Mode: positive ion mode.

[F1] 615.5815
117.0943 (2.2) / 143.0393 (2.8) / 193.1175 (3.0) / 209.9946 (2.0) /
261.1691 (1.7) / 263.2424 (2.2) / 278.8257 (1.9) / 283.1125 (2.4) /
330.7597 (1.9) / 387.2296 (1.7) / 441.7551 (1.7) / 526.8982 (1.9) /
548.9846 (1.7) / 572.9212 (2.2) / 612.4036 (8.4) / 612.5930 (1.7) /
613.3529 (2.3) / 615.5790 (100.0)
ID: Ion formula probably C38H76N2NaO2+. This ion alone may not settle the call. Elutes at 12.7 min.

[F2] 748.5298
83.0854 (6.6) (C6H11+) / 123.1150 (8.1) / 184.0737 (28.2) (C5H15NO4P+) / 185.0786 (6.5) /
258.1633 (9.5) / 361.2739 (21.2) (C23H37O3+) / 388.2585 (10.3) / 605.5520 (100.0) (C39H73O4+) /
606.5606 (37.9) (C42H72NO+) / 607.5098 (10.6) (C41H67O3+) / 607.5621 (10.0) / 744.4976 (20.6) /
744.8331 (22.1) / 745.1641 (18.0) / 745.5115 (18.3) / 745.7905 (6.9) /
746.5672 (48.9) / 748.5295 (38.7) (C43H75NO7P+ precursor)
ID: Ion formula probably C43H75NO7P+. Elutes at 12.8 min.

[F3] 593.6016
99.0813 (5.8) (C6H11O+) / 117.0870 (4.2) / 175.1339 (7.7) / 215.1499 (4.5) /
309.3285 (20.9) (C20H41N2+) / 310.3111 (100.0) (C20H40NO+) / 311.3164 (20.2) / 312.3151 (6.7) /
327.3441 (22.1) / 591.5828 (4.4) / 593.5983 (79.4) (C38H77N2O2+ precursor)
ID: Tentatively CCCCCCCCCCCCCCCCCC(=O)NCCNC(=O)CCCCCCCCCCCCCCCCC or a related isomer (C38H76N2O2, [M+H]+). A better scan would help confirm this. Elutes at 12.8 min.
Candidates for C38H76N2O2 [M+H]+, with the chance of each: CCCCCCCCCCCCCCCCCC(=O)NCCNC(=O)CCCCCCCCCCCCCCCCC: 0.65 | N-(2-aminoethyl)-N-octadecanoyloctadecanamide, CCCCCCCCCCCCCCCCCC(=O)N(CCN)C(=O)CCCCCCCCCCCCCCCCC: 0.04 | other: 0.31

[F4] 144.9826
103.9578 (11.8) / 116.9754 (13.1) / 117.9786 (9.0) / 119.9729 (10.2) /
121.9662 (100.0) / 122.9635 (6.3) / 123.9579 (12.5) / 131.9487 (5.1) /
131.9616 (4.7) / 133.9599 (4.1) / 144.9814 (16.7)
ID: Reads as inorganic or metal-containing ion. Elutes at 12.8 min.

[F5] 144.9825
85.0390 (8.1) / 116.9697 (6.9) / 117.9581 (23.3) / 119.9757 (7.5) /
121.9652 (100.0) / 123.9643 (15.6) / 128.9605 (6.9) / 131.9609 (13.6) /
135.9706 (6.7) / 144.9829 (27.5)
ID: Reads as inorganic or metal-containing ion. Elutes at 12.8 min.

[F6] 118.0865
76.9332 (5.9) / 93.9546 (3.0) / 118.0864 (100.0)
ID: Ion formula probably C5H12NO2+. Elutes at 12.8 min.

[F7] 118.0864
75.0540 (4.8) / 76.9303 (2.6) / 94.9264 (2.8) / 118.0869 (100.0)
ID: The ion is C5H12NO2+. Elutes at 12.9 min.

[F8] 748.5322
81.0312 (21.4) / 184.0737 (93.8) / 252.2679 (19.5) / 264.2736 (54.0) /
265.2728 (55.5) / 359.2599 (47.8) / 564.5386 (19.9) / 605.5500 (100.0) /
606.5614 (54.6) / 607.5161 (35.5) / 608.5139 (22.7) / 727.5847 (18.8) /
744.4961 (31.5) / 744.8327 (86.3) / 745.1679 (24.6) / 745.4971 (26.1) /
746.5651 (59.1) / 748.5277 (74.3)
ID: Ion formula probably C43H75NO7P+. A better scan would help confirm this. Elutes at 12.9 min.

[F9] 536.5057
250.2532 (10.1) (C17H32N+) / 262.2541 (100.0) (C18H32N+) / 263.2589 (27.5) / 264.2641 (5.0) /
280.2672 (13.3) / 282.2773 (9.8) / 500.4816 (7.1) (C34H62NO+ loss of 2 H2O) / 518.4929 (86.7) (C34H64NO2+ loss of H2O) /
519.4957 (23.3) / 520.5004 (4.9)
ID: Ion C34H66NO3+, likely [M+H]+ of C34H65NO3; structure open. A better scan would help confirm this. Elutes at 12.9 min.

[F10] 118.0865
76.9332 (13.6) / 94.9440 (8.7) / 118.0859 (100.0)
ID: Ion formula probably C5H12NO2+. A better scan would help confirm this. Elutes at 13.0 min.

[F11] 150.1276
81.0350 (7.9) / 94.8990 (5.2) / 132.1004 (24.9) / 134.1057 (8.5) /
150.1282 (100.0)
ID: Ion formula probably C10H16N+. Elutes at 13.0 min.

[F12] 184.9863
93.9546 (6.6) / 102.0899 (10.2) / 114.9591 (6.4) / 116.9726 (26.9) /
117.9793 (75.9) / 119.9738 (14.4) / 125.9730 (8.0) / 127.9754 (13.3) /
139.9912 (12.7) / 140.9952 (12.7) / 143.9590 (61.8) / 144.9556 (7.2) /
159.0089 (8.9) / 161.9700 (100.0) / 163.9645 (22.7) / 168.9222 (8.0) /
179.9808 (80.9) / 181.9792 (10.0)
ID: Reads as inorganic or metal-containing ion. Elutes at 13.0 min.

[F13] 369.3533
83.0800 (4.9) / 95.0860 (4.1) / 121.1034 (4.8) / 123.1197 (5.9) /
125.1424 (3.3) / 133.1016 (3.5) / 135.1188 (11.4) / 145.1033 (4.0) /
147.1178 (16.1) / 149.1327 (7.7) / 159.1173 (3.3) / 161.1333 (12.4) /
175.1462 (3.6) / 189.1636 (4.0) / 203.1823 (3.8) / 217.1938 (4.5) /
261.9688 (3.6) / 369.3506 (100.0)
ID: Ion formula probably C27H45+. Elutes at 13.1 min.

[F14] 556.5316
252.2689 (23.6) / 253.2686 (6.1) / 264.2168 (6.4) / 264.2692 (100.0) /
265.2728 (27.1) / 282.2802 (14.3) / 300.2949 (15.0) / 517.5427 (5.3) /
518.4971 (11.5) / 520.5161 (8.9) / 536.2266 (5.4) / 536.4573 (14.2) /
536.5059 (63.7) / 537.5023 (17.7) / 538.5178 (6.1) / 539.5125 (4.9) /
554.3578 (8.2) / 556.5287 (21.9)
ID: Likely the lipid Cer 34:0;O3 (C34H69NO4, [M+H]+). Elutes at 13.1 min.

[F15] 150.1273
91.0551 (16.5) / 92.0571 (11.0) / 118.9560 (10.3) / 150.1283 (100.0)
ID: Ion formula probably C10H16N+. Elutes at 13.2 min.

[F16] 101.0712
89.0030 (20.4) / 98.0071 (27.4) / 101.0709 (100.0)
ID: Ion formula probably C4H9N2O+. A better scan would help confirm this. Elutes at 13.3 min.

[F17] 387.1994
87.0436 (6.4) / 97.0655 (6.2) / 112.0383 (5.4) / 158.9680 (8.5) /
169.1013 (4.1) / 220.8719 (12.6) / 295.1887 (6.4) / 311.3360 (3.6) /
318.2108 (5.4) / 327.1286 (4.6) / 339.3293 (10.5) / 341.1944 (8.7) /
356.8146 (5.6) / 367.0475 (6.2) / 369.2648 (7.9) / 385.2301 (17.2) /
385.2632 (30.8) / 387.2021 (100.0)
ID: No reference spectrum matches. Formula: undetermined. Losses from the precursor: CH2O2 to 341.1944. Low-mass fragments fit 169.1013 C13H13+, 97.0655 C6H9O+, 87.0436 C4H7O2+. Elutes at 13.3 min.

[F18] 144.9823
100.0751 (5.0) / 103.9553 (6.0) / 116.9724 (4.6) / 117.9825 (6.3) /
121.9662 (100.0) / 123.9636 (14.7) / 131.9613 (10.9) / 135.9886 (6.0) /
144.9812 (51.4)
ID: Reads as inorganic or metal-containing ion. Elutes at 13.3 min.

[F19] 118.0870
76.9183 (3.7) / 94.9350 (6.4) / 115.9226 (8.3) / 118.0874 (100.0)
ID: Ion formula probably C5H12NO2+. A better scan would help confirm this. Elutes at 13.6 min.

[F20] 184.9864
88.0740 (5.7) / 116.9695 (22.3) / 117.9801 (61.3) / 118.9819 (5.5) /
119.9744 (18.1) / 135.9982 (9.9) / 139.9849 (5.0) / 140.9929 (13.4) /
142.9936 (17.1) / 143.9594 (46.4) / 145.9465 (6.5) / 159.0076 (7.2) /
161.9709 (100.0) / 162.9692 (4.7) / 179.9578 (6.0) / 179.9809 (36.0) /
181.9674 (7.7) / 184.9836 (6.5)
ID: Reads as inorganic or metal-containing ion. Elutes at 13.6 min.

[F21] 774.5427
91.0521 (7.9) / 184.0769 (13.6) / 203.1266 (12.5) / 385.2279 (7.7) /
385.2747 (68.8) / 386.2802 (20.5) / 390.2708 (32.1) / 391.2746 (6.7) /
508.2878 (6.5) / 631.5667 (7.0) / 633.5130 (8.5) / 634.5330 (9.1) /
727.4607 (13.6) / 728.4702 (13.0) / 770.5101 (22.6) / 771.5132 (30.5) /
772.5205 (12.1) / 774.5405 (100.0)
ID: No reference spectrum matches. Formula: undetermined. Elutes at 13.6 min.

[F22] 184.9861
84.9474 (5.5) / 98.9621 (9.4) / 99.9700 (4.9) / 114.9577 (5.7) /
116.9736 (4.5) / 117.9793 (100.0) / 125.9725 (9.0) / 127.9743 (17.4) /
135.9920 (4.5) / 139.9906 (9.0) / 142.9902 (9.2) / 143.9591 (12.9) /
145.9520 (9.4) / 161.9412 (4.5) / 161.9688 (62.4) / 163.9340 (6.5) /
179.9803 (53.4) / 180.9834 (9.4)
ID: Reads as inorganic or metal-containing ion. Elutes at 13.6 min.

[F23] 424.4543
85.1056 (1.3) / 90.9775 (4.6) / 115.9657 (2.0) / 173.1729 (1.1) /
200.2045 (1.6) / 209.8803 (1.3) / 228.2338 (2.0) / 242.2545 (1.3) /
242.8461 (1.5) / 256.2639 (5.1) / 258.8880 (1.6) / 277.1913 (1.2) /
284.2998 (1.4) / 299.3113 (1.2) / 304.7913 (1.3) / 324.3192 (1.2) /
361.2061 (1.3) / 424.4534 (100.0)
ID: Ion formula probably C28H58NO+. A better scan would help confirm this. Elutes at 13.7 min.

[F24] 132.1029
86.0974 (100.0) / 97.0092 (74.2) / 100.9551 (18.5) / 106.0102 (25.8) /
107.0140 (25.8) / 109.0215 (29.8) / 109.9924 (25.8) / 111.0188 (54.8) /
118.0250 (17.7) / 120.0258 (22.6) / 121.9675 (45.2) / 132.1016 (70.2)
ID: Ion C6H14NO2+, likely [M+H]+ of C6H13NO2; structure open. Much of the strong signal is not assigned to this ion. Elutes at 13.7 min.

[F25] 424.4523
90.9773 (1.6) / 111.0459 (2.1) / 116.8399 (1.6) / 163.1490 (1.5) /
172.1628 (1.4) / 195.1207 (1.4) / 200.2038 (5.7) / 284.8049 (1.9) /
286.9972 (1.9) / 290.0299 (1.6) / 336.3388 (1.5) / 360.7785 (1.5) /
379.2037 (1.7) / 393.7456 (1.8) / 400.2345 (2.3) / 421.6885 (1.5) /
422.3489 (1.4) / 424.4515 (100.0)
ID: Ion formula probably C28H58NO+. A better scan would help confirm this. Elutes at 13.7 min.

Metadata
Sample origin: Mus musculus
Acquired on: maXis
Sample: material: fetal intestine; treatment: saline control
Project: CalTech murine model autism study
Tags: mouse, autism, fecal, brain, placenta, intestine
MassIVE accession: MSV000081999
